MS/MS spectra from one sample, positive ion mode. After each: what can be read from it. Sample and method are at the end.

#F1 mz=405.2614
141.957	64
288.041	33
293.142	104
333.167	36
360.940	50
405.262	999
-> Tentative composition C22H38NaO5+. RT 6.4 min.

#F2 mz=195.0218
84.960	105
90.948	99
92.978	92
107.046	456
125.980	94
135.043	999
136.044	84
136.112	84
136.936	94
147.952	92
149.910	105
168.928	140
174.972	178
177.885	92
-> Reads as inorganic or metal-containing ion. Confidence 0.65. RT 1.3 min.

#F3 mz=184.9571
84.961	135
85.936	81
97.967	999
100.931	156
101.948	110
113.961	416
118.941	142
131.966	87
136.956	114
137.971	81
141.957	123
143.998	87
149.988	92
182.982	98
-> Reads as inorganic or metal-containing ion. Confidence 0.65. RT 2.0 min.

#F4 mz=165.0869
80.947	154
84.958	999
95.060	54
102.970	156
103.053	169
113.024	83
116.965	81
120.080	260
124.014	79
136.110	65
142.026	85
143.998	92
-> Small ions: 120.080 C8H10N+, 95.060 C5H7N2+. Often a marker: 120.080 (phenylalanine immonium); isomers are possible. RT 2.7 min.

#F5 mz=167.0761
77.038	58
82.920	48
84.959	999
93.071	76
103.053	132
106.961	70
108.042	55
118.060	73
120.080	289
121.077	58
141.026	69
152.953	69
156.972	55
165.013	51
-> Small ions: 93.071 C7H9+. RT 3.6 min.

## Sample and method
Mass spectrometer: maXis
Preparation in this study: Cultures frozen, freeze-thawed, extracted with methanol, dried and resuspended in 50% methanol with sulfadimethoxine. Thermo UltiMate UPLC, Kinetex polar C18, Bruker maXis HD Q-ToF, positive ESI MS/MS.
Run type: pooled QC
Method: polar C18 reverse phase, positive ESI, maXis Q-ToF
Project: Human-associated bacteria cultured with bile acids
